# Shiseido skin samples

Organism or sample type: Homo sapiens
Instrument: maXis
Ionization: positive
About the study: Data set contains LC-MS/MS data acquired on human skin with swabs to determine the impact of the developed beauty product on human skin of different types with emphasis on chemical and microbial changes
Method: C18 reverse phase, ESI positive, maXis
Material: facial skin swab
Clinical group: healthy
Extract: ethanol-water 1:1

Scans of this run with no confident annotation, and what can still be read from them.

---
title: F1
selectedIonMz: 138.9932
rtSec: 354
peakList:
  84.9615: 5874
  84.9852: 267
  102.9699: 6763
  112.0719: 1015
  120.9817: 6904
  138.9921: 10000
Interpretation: Probably not a sample metabolite as such: calcium adduct ion, CaCH7O5+.

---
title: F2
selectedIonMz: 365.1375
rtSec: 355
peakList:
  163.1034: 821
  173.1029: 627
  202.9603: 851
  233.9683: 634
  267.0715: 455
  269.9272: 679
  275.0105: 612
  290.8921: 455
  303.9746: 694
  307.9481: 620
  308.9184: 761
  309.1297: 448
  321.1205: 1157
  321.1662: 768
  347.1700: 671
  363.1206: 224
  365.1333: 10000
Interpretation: Best ion formula, uncertain: C20H22NaO5+. Another ion of the same compound would help confirm this.

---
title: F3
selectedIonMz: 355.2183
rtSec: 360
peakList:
  85.0983: 417
  95.0858: 422  # C7H11+
  99.1199: 448
  107.0714: 10000  # C4H11O3+
  111.1201: 511
  157.0861: 459  # C8H13O3+
  159.0990: 527
  183.1757: 542  # C12H23O+
  187.0240: 1720
  205.0370: 677
  257.8423: 485
  261.2148: 464
  263.0795: 547
  275.2578: 1042  # C16H35O3+
  282.2755: 459
  289.8766: 480
  308.9064: 500
  310.8272: 527
  313.2981: 433
  327.2058: 490
  336.8874: 516
  355.2158: 453  # C16H35O6S+ (precursor)
Interpretation: Tentatively 2-(2-dodecoxyethoxy)ethyl hydrogen sulfate, CCCCCCCCCCCCOCCOCCOS(=O)(=O)O or a related isomer (C16H34O6S, [M+H]+). A better scan would help confirm this.
Chance of each structure for C16H34O6S [M+H]+: 2-(2-dodecoxyethoxy)ethyl hydrogen sulfate, CCCCCCCCCCCCOCCOCCOS(=O)(=O)O 58% | none of these 42%

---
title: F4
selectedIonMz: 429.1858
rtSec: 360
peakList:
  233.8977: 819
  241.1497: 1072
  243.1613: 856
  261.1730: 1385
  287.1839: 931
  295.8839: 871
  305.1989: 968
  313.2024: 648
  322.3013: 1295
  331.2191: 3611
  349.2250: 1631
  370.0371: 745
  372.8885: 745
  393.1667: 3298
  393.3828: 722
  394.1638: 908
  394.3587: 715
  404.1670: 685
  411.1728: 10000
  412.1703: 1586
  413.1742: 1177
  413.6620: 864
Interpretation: Mass differences fit H2O to 411.1728, 2 H2O to 393.1667. Formula candidates: C23H29N2O4S+ 0.18. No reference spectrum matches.

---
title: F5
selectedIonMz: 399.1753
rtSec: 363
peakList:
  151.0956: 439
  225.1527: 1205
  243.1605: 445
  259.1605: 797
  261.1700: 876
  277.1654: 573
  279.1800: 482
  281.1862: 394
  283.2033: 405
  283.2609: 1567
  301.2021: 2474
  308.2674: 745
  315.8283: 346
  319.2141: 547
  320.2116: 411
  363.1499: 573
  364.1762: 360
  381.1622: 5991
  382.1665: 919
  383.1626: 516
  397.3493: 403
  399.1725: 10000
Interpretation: Mass differences fit H2O to 381.1622. Formula candidates: C22H27N2O3S+ 0.30. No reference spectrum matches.

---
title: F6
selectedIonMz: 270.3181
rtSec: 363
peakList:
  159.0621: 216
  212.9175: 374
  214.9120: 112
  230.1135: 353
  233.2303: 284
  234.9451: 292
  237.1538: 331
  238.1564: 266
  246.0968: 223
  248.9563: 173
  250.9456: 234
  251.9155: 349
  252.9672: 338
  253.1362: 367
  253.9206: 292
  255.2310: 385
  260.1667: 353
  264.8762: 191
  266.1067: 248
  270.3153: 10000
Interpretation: Best ion formula, uncertain: C18H40N+. A better scan would help confirm this.

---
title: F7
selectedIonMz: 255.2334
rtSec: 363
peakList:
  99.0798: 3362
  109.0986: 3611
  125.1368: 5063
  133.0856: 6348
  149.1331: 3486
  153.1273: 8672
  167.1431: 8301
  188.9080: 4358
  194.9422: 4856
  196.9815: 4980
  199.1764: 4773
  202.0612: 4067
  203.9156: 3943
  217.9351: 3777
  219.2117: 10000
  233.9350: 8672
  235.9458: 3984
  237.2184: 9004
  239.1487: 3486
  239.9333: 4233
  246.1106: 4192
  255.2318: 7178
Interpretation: Best ion formula, uncertain: C16H31O2+. Some main peaks are unassigned, so the spectrum may be mixed.

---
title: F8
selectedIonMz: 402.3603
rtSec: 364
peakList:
  283.2628: 10000  # C18H35O2+
  284.2653: 1812
  382.1681: 471
  400.3474: 431
  402.3579: 6987  # C23H48NO4+ (precursor)
Interpretation: Tentatively 2-hexadecanoyloxyethyl-bis(2-hydroxyethyl)-methylazanium, CCCCCCCCCCCCCCCC(=O)OCC[N+](C)(CCO)CCO or a related isomer (C23H48NO4, [M]+). A better scan would help confirm this.
Chance of each structure: 2-hexadecanoyloxyethyl-bis(2-hydroxyethyl)-methylazanium, CCCCCCCCCCCCCCCC(=O)OCC[N+](C)(CCO)CCO as [M]+ 64% | 2-[2-[2-(methylamino)ethoxy]ethoxy]ethyl hexadecanoate, CCCCCCCCCCCCCCCC(=O)OCCOCCOCCNC as [M+H]+ 3% | none of these 33%

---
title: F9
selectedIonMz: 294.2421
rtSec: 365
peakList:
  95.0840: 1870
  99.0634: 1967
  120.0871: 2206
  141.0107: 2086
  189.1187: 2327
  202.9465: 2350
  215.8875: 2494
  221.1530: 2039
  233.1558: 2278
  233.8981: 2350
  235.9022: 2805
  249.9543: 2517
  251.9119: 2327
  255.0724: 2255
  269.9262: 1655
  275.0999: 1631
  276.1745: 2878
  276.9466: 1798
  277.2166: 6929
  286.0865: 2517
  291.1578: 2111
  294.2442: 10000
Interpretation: Best ion formula, uncertain: C18H32NO2+. Some main peaks are unassigned, so the spectrum may be mixed.

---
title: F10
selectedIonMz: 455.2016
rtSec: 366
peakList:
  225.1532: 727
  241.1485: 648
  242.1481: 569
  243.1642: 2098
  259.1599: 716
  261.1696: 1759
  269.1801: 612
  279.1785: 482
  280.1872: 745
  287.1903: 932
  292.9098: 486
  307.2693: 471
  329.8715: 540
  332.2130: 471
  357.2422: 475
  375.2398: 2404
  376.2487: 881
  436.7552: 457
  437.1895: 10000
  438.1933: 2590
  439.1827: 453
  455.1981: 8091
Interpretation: Mass differences fit H2O to 437.1895. Formula candidates: C19H37O8P2+ 0.32. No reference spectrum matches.

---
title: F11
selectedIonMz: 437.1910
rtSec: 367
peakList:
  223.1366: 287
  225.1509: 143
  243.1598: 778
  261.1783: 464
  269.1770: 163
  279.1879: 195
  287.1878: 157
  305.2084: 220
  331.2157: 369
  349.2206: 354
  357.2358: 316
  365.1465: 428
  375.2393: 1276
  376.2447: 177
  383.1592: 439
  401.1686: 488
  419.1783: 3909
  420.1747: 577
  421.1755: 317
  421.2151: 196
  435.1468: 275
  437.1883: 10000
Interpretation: Mass differences fit H2O to 419.1783, 2 H2O to 401.1686, 3 H2O to 383.1592. No confident formula. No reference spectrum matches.

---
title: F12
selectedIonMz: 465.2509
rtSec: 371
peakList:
  312.7938: 304
  314.8585: 335
  341.8611: 327
  355.0829: 341
  385.2930: 10000  # C20H42NaO5+
  386.2935: 2159
Interpretation: Tentatively CCCCCCCCCCCCOCCOCCOCCOCCOS(=O)(=O)O or a related isomer (C20H42O8S, [M+Na]+). A better scan would help confirm this.
Chance of each structure for C20H42O8S [M+Na]+: CCCCCCCCCCCCOCCOCCOCCOCCOS(=O)(=O)O 57% | none of these 43%

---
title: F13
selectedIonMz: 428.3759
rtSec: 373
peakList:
  309.2783: 9106  # C20H37O2+
  310.2789: 2098
  311.2849: 370
  428.3741: 10000  # C25H50NO4+ (precursor)
Interpretation: Composition C25H50NO4+; not identified further. A better scan would help confirm this.

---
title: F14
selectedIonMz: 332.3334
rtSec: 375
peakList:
  91.0547: 541  # C7H7+
  92.0591: 104
  145.0165: 69
  187.9168: 75
  213.0462: 79
  215.0619: 94
  227.0596: 114
  240.2691: 2089  # C16H34N+
  241.2720: 411
  253.0316: 81
  255.0520: 66
  275.1499: 106
  294.9065: 84
  298.1731: 78
  316.1646: 78
  332.3322: 10000  # C23H42N+ (precursor)
Interpretation: Benzyl-dimethyl-tetradecylammonium, CCCCCCCCCCCCCC[N+](C)(C)Cc1ccccc1 or a close isomer (C23H42N, [M]+). Class: Benzene and substituted derivatives. A better scan would help confirm this.
Chance of each structure: Benzyl-dimethyl-tetradecylammonium, CCCCCCCCCCCCCC[N+](C)(C)Cc1ccccc1 as [M]+ 39% | Piptamine(antibiotic), CCCCCCCCCCCCCCCN(C)Cc1ccccc1 as [M+H]+ 4% | none of these 57%

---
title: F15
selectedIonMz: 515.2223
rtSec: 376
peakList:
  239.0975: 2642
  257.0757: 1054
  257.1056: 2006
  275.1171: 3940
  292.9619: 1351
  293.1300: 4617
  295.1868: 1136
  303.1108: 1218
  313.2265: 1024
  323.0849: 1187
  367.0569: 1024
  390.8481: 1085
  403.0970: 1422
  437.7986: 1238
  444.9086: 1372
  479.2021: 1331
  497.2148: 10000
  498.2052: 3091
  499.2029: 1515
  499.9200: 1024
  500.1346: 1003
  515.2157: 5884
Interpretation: Mass differences fit H2O to 497.2148, 2 H2O to 479.2021. Formula candidates: C27H35N2O6S+ 0.16. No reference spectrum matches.
